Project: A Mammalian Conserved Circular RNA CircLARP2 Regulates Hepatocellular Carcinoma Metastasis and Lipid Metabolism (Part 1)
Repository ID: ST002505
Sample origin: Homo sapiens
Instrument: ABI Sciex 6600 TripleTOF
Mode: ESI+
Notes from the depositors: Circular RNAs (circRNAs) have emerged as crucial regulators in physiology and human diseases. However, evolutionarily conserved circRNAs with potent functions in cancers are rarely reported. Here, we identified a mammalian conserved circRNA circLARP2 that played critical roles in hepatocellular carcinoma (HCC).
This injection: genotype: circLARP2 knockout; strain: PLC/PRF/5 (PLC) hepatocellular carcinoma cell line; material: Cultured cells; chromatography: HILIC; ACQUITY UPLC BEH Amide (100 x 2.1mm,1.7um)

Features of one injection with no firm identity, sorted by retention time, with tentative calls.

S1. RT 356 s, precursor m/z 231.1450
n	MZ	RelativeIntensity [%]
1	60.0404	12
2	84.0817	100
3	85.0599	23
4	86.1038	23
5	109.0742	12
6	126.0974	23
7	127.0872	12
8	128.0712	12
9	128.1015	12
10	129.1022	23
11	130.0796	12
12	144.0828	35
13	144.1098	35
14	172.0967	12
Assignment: Best ion formula, uncertain: C9H19N4O3+.

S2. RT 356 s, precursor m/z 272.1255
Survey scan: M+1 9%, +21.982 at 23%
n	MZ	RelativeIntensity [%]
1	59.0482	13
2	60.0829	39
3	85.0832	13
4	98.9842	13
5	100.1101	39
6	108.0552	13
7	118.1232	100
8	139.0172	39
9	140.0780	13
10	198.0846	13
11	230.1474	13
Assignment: Fragments with one fitting formula: 118.1232 C6H16NO+, 59.0482 C3H7O+.

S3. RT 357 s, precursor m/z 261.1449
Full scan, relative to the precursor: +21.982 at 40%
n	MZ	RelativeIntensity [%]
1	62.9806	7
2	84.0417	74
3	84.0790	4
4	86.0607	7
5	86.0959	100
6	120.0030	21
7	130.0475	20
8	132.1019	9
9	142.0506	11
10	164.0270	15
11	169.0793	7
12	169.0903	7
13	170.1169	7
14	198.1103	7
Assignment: The ion is C11H21N2O5+. A better scan would help confirm this.

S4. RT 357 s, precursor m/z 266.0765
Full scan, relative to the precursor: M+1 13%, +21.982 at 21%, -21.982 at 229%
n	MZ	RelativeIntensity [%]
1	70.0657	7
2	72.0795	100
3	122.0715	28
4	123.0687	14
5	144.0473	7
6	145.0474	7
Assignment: Ion C7H18NNaO6P+, likely [M+Na]+ of C7H18NO6P; structure open. Likely class: Organic phosphoric acids and derivatives. This ion alone may not settle the call. Estimated probability 0.84.
Peak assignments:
72.0795 C4H10N+
70.0657 C4H8N+

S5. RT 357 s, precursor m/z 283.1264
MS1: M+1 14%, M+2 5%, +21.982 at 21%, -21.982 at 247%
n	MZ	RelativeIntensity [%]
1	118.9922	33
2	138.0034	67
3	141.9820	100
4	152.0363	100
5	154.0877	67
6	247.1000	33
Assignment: The ion is C11H20N2NaO5+. This ion alone may not settle the call.

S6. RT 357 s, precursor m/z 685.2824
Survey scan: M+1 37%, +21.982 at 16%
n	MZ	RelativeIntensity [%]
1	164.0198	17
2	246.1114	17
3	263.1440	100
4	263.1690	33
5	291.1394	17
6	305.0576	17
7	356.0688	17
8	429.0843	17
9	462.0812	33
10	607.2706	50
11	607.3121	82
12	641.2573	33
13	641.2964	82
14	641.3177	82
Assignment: Neutral losses: CO2 to 641.2964.

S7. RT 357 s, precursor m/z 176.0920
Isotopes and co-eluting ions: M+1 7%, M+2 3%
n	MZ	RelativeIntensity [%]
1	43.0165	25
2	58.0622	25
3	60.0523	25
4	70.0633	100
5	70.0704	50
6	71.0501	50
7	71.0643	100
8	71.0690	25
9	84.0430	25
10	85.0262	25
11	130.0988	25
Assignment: Best ion formula, uncertain: C7H14NO4+. A better scan would help confirm this.

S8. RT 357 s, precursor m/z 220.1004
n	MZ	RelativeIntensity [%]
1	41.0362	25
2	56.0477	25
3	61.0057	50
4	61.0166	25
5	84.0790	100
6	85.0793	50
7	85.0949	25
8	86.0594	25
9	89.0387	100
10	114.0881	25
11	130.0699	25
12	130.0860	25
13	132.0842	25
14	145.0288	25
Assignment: Fragments with one fitting formula: 86.0594 C4H8NO+. The spectrum may be mixed.

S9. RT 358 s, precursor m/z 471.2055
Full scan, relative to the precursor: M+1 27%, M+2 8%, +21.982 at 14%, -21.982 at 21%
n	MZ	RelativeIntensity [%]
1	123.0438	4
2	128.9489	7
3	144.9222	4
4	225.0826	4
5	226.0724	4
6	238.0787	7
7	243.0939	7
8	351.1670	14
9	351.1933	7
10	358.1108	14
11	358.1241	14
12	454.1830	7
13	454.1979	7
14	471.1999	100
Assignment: Ranked ion formulas (unconfirmed): C20H31N4O9+ (score 0.16, explains 79%).

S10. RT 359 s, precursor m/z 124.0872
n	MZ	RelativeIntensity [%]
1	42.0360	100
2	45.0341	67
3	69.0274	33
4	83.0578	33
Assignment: The ion is C6H10N3+. A better scan would help confirm this. Some main peaks are unassigned, so the spectrum may be mixed.

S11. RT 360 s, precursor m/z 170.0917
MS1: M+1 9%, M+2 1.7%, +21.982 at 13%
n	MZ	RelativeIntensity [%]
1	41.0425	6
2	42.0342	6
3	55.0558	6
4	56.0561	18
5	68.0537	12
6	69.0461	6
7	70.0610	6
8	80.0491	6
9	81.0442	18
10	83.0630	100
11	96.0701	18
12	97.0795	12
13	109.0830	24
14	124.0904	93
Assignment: The ion is C7H12N3O2+. This ion alone may not settle the call. Some main peaks are unassigned, so the spectrum may be mixed.

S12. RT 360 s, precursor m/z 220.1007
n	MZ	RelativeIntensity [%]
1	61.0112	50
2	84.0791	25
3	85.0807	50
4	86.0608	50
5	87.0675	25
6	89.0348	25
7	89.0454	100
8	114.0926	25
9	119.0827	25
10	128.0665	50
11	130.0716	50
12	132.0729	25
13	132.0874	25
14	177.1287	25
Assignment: Fragments with one fitting formula: 114.0926 C6H12NO+, 86.0608 C4H8NO+, 84.0791 C5H10N+.

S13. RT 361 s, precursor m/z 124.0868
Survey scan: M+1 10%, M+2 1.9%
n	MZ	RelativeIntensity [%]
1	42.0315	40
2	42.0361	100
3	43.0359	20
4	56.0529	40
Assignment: The ion is C6H10N3+. A better scan would help confirm this. Some main peaks are unassigned, so the spectrum may be mixed.

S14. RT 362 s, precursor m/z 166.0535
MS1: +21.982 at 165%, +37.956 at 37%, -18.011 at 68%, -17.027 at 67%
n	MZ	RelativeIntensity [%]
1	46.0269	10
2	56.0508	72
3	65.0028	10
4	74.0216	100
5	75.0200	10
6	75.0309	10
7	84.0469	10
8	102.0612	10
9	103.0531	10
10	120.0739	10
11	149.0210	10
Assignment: Best ion formula, uncertain: C5H12NO3S+. This ion alone may not settle the call. Some main peaks are unassigned, so the spectrum may be mixed.

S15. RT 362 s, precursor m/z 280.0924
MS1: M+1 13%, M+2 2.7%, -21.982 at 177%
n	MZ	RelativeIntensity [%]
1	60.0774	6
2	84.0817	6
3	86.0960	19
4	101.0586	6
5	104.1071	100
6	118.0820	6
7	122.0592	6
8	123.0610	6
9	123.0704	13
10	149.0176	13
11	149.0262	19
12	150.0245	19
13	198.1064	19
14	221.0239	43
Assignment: The ion is C8H20NNaO6P+. A better scan would help confirm this.

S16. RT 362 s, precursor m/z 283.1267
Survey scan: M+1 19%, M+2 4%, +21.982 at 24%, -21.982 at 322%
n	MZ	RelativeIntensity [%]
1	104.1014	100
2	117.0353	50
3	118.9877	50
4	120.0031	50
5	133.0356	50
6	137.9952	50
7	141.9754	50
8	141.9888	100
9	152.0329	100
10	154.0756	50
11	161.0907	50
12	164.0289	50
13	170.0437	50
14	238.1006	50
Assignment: The ion is C11H20N2NaO5+. Likely class: Carboxylic acids and derivatives. This ion alone may not settle the call. Estimated probability 0.97.
Peak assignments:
161.0907 C6H13N2O3+
133.0356 C5H6N2NaO+

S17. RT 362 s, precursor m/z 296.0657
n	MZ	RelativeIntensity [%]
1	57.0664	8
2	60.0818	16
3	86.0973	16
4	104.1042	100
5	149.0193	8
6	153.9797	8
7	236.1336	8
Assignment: The ion is C8H20KNO6P+. This ion alone may not settle the call. Some main peaks are unassigned, so the spectrum may be mixed.

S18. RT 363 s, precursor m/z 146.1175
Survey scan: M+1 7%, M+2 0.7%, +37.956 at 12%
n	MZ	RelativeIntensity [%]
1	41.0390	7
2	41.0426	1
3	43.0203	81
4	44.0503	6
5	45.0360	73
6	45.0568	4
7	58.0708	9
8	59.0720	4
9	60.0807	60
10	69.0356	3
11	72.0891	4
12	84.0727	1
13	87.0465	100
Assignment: The ion is C7H16NO2+. A better scan would help confirm this. Some main peaks are unassigned, so the spectrum may be mixed.

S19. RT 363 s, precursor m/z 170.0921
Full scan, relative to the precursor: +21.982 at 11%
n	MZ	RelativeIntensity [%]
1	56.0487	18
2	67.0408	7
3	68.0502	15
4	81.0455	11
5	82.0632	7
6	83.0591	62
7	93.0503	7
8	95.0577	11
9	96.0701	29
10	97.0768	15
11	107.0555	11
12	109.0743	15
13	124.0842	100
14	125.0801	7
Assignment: The ion is C7H12N3O2+. This ion alone may not settle the call.

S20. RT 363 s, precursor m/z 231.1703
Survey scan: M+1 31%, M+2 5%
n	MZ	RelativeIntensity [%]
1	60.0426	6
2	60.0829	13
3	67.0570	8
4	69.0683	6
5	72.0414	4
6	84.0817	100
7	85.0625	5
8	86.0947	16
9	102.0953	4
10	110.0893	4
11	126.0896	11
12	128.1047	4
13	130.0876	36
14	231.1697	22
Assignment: Fragments with one fitting formula: 130.0876 C6H12NO2+, 84.0817 C5H10N+, 69.0683 C5H9+.

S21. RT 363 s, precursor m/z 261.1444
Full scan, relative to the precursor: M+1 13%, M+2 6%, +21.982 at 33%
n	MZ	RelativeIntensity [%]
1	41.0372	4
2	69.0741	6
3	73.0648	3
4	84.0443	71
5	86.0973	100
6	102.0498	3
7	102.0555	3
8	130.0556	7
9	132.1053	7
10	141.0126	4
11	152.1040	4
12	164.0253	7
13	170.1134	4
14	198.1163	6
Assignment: [M+H]+ of C11H20N2O5; probably gamma-Glutamylleucine, CC(C)CC(NC(=O)CCC(N)C(=O)O)C(=O)O or a near isomer. Likely class: Carboxylic acids and derivatives. A better scan would help confirm this. Estimated probability 0.85.
Peak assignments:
86.0973 C5H12N+
84.0443 C4H6NO+
41.0372 C3H5+
Structure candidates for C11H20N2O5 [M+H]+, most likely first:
gamma-Glutamylleucine, CC(C)CC(NC(=O)CCC(N)C(=O)O)C(=O)O, p=0.43
gamma-Glu-Ile, CCC(C)C(NC(=O)CCC(N)C(=O)O)C(=O)O, p=0.04
CC(C)CC(NC(CCC(N)=O)C(=O)O)C(=O)O, p=0.03
Glu-Leu, CC(C)CC(NC(=O)C(N)CCC(=O)O)C(=O)O, p=0.03
other, p=0.47

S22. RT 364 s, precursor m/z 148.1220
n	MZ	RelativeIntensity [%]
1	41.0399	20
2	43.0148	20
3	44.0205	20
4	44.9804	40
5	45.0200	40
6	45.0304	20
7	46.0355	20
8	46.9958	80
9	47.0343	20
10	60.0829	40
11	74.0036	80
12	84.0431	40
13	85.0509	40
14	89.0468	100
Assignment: No annotation. The spectrum may be mixed.

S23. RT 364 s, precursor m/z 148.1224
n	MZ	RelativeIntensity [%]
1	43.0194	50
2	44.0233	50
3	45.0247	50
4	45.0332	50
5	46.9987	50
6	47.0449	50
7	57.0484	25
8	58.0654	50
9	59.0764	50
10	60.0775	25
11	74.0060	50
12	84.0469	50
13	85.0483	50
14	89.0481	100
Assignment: Neutral losses: C3H9N to 89.0481. The spectrum may be mixed.

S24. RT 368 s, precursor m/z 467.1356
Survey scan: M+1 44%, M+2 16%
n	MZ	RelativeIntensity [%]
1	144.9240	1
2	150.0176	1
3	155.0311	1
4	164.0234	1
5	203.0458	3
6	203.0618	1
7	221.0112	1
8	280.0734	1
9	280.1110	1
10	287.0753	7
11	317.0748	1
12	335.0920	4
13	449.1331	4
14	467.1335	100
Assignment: Neutral losses: C5H8O4 to 335.0920, C6H12O6 to 287.0753.

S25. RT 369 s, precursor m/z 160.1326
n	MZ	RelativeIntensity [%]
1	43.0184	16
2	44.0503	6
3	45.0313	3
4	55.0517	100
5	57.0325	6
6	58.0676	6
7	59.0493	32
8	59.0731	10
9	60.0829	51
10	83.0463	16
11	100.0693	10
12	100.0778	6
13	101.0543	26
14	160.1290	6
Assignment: The ion is C8H18NO2+. A better scan would help confirm this. Some main peaks are unassigned, so the spectrum may be mixed.

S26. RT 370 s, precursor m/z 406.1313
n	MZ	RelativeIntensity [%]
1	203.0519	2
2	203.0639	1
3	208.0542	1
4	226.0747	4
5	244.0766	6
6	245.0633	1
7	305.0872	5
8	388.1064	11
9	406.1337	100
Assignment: The ion is C14H25NNaO11+.

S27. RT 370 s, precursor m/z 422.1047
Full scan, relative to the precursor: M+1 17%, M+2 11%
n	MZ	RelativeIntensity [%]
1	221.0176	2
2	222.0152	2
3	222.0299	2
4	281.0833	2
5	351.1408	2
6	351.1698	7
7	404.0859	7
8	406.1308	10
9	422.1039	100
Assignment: Best ion formula, uncertain: C14H25KNO11+. This ion alone may not settle the call.

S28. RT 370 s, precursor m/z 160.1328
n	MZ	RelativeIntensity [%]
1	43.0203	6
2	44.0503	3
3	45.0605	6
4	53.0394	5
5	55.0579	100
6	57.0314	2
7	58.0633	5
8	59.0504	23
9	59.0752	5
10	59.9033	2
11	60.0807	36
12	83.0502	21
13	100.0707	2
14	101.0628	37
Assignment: The ion is C8H18NO2+. A better scan would help confirm this. Some main peaks are unassigned, so the spectrum may be mixed.

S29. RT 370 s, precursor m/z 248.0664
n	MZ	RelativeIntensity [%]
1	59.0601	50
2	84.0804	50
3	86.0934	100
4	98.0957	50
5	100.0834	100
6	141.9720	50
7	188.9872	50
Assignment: Best ion formula, uncertain: C7H16NNaO5P+. This ion alone may not settle the call. Some main peaks are unassigned, so the spectrum may be mixed.
